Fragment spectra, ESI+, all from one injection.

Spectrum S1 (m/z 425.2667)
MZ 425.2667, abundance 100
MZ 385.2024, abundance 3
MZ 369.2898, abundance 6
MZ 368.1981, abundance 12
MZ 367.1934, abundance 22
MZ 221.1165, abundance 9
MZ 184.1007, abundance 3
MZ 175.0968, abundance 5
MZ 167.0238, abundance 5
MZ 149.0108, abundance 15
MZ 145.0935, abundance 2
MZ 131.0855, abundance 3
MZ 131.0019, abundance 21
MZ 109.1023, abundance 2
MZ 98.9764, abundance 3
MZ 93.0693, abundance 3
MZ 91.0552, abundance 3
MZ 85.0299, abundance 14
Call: Best ion formula, uncertain: C20H42O7P+. A better scan would help confirm this. Retention 484 s.

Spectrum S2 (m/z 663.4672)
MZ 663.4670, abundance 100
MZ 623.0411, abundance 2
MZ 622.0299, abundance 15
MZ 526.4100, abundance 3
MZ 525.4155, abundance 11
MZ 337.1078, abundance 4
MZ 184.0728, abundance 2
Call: Best ion formula, uncertain: C33H68NaO11+. Another ion of the same compound would help confirm this. Retention 486 s.

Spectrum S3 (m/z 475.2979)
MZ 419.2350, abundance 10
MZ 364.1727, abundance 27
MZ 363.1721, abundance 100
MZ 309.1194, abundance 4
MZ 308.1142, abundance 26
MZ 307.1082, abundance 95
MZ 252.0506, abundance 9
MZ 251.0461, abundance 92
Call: Best ion formula, uncertain: C28H44O4P+. A better scan would help confirm this. Retention 501 s.

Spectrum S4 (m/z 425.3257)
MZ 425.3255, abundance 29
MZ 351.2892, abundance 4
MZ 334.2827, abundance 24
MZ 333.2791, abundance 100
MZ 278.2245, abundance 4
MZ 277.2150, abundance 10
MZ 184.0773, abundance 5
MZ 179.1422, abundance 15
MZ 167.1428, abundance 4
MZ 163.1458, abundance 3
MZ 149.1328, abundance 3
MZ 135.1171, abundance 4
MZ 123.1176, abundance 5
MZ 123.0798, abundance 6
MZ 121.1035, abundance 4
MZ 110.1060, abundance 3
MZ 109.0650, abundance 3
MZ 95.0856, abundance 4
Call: Best ion formula, uncertain: C25H45O5+. Another ion of the same compound would help confirm this. Confidence 0.50. Retention 530 s.
Peaks:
m/z 123.0798 C8H11O+
m/z 123.1176 C9H15+
m/z 135.1171 C10H15+
m/z 333.2791 C22H37O2+ loss of C3H8O3
m/z 351.2892 C22H39O3+ loss of C3H6O2
m/z 425.3255 precursor

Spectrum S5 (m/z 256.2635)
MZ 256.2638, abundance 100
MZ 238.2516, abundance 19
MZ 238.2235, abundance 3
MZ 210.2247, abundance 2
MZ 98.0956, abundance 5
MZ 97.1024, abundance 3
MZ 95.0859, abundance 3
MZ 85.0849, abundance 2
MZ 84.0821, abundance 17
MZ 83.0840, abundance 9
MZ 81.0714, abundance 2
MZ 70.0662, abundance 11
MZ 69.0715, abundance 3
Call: Composition C16H34NO+; not identified further. A better scan would help confirm this. Retention 556 s.

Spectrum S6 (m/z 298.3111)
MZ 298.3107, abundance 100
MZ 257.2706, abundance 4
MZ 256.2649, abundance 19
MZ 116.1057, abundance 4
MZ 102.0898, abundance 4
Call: Ion C19H40NO+, likely [M+H]+ of C19H39NO; structure open. A better scan would help confirm this. Confidence 0.92. Retention 556 s.
Peaks:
m/z 256.2649 C16H34NO+ loss of C3H6
m/z 298.3107 precursor

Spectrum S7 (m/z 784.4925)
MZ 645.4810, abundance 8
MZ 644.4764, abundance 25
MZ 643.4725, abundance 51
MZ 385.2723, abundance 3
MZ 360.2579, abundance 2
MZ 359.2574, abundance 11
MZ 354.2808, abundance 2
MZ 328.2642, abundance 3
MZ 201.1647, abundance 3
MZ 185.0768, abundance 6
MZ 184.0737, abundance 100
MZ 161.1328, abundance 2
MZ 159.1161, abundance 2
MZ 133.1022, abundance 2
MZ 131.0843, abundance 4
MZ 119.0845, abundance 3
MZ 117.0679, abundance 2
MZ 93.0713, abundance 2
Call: Best ion formula, uncertain: C45H71NO8P+. Confidence 0.85. Retention 574 s.
Peaks:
m/z 359.2574 C23H35O3+
m/z 643.4725 C43H63O4+

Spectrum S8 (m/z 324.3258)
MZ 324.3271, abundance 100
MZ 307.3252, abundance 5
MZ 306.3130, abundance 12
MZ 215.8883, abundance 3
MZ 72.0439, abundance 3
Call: Ion C21H42NO+, likely [M+H]+ of C21H41NO; structure open. Retention 576 s.

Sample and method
Source given for the study: food metagenome
Instrument: maXis
Method: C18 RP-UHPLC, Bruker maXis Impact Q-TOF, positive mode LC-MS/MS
Extract: ethanol
Material: food and beverage
Data set: Global Foodomics dataset 3500
Keywords: food
